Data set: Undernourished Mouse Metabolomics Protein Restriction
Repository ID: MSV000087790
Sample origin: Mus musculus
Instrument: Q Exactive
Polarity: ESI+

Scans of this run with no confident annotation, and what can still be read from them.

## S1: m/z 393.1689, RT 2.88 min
60.0809:95[C3H10N+] 69.0335:71[C4H5O+] 70.0651:89[C4H8N+] 72.0804:60[C4H10N+] 84.0807:64[C5H10N+] 85.0283:999[C4H5O2+] 146.0599:136[C9H8NO+] 171.0653:189[C8H11O4+] 188.0706:250[C11H10NO2+] 393.1681:579[precursor]
Result: Ion C16H29N2O7S+, likely [M+H]+ of C16H28N2O7S; structure open. This scan alone may not settle the call. Confidence 0.75.
Possible structures for C16H28N2O7S [M+H]+ (probability): CC(=O)NC(CSC(C)CC(=O)OC(CC(=O)[O-])C[N+](C)(C)C)C(=O)O (in silico) 0.11 | CC(=O)NC(CSCC(C)C(=O)OC(CC(=O)[O-])C[N+](C)(C)C)C(=O)O (in silico) 0.03 | other 0.86

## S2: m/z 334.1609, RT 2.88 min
60.0445:760[C2H6NO+] 85.0283:999[C4H5O2+] 86.0963:998[C5H12N+] 107.0491:478[C7H7O+] 115.0501:510[C4H7N2O2+] 132.1020:460[C6H14NO2+] 137.0594:405[C8H9O2+] 157.0608:531[C6H9N2O3+] 175.0711:468[C6H11N2O4+] 203.0661:951[C7H11N2O5+]
Result: Ion C13H24N3O7+, likely [M+H]+ of C13H23N3O7; structure open. Confidence 0.94.
Possible structures for C13H23N3O7 [M+H]+ (probability): Ser-Asp-Ile, CCC(C)C(NC(=O)C(CC(=O)O)NC(=O)C(N)CO)C(=O)O 0.28 | Ser-Asp-Leu, CC(C)CC(NC(=O)C(CC(=O)O)NC(=O)C(N)CO)C(=O)O 0.04 | other 0.68

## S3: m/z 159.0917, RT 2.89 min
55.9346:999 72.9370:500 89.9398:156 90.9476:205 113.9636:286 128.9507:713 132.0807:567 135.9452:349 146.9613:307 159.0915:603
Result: Likely inorganic or metal-containing ion. Confidence 0.80.
